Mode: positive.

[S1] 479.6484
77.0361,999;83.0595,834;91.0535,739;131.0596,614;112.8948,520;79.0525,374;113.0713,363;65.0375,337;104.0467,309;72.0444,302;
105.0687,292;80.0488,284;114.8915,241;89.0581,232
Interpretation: Low-mass fragments fit 113.0713 C5H9N2O+, 72.0444 C3H6NO+. RT = 169 s

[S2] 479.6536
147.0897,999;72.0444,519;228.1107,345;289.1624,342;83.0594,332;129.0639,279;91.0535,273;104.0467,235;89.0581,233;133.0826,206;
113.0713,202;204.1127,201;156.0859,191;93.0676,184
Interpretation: Low-mass fragments fit 113.0713 C5H9N2O+, 72.0444 C3H6NO+. RT = 169 s

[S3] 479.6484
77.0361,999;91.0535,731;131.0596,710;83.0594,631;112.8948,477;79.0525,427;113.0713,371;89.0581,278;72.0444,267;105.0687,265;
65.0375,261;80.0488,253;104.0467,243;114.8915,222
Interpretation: Low-mass fragments fit 113.0713 C5H9N2O+, 72.0444 C3H6NO+. RT = 170 s

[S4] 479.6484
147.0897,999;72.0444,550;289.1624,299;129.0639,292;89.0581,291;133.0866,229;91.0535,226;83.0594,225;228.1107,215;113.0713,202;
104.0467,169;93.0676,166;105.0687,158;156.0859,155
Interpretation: Low-mass fragments fit 113.0713 C5H9N2O+, 72.0444 C3H6NO+. RT = 170 s

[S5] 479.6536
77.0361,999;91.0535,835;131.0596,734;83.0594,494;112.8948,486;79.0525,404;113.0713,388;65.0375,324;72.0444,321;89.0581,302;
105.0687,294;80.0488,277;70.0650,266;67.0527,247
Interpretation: Low-mass fragments fit 113.0713 C5H9N2O+, 72.0444 C3H6NO+, 70.0650 C4H8N+. Often a marker: 70.0650 (proline immonium); isomers are possible. RT = 170 s

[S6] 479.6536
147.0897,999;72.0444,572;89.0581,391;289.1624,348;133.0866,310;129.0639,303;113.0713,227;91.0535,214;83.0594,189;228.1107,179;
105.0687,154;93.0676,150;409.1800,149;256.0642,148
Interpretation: Low-mass fragments fit 113.0713 C5H9N2O+, 72.0444 C3H6NO+. RT = 171 s

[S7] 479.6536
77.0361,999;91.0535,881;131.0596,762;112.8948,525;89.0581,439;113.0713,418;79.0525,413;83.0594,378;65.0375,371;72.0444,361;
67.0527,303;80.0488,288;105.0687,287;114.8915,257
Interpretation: Low-mass fragments fit 113.0713 C5H9N2O+, 72.0444 C3H6NO+. RT = 171 s

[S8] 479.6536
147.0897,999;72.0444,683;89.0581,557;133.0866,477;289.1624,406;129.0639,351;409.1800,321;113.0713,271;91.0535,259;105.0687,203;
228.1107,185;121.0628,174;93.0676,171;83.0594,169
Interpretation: Low-mass fragments fit 113.0713 C5H9N2O+, 72.0444 C3H6NO+. RT = 171 s

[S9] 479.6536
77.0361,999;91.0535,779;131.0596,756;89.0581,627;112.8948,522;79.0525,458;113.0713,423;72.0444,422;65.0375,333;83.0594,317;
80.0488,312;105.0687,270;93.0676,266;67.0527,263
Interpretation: Low-mass fragments fit 113.0713 C5H9N2O+, 72.0444 C3H6NO+. RT = 171 s

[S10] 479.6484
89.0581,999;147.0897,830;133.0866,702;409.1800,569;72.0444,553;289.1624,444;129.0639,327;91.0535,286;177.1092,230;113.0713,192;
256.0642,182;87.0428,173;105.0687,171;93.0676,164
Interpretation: Low-mass fragments fit 113.0713 C5H9N2O+, 72.0444 C3H6NO+. RT = 172 s

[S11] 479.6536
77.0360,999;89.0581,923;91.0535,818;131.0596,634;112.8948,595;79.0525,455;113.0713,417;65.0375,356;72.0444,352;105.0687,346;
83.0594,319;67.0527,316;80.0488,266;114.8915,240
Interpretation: Low-mass fragments fit 113.0713 C5H9N2O+, 72.0444 C3H6NO+. RT = 172 s

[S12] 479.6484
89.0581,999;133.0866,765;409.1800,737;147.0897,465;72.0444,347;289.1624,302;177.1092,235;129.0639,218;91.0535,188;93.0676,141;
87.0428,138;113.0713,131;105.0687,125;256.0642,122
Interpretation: Low-mass fragments fit 113.0713 C5H9N2O+, 72.0444 C3H6NO+. RT = 172 s

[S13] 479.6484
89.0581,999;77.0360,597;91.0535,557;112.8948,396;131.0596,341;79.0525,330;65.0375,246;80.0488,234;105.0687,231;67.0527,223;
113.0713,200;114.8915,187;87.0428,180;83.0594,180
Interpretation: Low-mass fragments fit 113.0713 C5H9N2O+. RT = 172 s

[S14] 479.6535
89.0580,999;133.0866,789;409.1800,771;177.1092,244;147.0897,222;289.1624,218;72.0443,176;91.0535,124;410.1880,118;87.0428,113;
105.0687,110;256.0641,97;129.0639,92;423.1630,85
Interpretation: Low-mass fragments fit 72.0443 C3H6NO+. RT = 173 s

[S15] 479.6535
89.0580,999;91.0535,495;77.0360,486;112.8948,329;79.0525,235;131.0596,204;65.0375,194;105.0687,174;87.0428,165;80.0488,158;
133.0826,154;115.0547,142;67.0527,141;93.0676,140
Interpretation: Low-mass fragments fit 115.0547 C9H7+. RT = 173 s

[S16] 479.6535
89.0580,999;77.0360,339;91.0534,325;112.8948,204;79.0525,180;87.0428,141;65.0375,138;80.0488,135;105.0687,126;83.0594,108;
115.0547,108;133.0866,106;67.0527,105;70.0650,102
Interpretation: Low-mass fragments fit 115.0547 C9H7+, 70.0650 C4H8N+. RT = 173 s

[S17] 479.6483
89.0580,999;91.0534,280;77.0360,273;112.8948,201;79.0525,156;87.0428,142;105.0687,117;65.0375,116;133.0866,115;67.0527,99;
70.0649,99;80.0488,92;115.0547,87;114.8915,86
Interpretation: Low-mass fragments fit 115.0547 C9H7+, 70.0649 C4H8N+. RT = 174 s

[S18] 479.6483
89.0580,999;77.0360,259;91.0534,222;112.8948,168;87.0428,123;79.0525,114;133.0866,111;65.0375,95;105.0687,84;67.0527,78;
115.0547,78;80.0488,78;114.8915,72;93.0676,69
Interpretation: Low-mass fragments fit 115.0547 C9H7+. RT = 174 s

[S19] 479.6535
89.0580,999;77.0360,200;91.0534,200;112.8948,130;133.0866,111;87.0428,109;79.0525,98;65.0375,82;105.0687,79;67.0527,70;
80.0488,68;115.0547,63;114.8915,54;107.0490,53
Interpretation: Low-mass fragments fit 115.0547 C9H7+, 107.0490 C7H7O+. RT = 175 s

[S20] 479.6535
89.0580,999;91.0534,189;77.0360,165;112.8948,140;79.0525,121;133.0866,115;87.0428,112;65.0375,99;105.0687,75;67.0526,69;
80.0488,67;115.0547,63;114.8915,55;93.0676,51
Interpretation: Low-mass fragments fit 115.0547 C9H7+. RT = 177 s

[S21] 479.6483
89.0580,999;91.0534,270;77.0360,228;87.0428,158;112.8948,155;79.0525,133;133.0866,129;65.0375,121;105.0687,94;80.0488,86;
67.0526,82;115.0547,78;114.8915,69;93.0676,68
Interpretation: Low-mass fragments fit 115.0547 C9H7+. RT = 178 s

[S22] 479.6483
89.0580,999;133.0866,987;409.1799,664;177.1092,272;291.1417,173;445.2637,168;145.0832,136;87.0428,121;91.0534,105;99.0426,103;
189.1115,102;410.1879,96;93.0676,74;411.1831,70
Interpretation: Unassigned. RT = 178 s

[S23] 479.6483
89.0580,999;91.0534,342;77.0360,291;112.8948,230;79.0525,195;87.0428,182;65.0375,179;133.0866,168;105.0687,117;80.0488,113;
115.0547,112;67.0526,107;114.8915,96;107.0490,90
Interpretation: Low-mass fragments fit 115.0547 C9H7+, 107.0490 C7H7O+. RT = 179 s

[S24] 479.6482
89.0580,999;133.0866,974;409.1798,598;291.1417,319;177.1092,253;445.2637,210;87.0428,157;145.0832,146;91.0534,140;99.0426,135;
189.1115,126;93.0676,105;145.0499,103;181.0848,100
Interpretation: Low-mass fragments fit 145.0499 C6H9O4+. RT = 179 s

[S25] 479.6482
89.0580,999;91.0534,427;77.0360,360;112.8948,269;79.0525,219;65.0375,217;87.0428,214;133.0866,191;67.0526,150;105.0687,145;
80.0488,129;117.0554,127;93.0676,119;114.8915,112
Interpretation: No confident match or formula. RT = 179 s

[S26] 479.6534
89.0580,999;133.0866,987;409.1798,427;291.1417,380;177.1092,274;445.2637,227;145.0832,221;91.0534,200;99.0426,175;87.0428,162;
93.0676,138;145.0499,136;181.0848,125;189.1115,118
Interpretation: Low-mass fragments fit 145.0499 C6H9O4+. RT = 179 s

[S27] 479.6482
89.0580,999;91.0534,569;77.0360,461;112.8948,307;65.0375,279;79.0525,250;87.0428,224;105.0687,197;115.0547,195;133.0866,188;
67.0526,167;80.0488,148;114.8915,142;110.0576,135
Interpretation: Low-mass fragments fit 115.0547 C9H7+. RT = 180 s

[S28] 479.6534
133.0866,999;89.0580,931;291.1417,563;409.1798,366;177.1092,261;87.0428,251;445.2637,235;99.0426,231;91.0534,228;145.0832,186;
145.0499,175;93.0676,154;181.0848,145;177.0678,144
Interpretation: Low-mass fragments fit 145.0499 C6H9O4+. RT = 180 s

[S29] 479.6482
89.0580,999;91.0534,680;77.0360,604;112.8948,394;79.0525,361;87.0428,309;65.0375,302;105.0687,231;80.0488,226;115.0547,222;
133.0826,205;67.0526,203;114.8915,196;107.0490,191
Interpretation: Low-mass fragments fit 115.0547 C9H7+, 107.0490 C7H7O+. RT = 180 s

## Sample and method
Species named by the depositors: Water
Material: river water passive sampler extract
Method: in-house method, reversed-phase LC-HRMS
Tags: Network
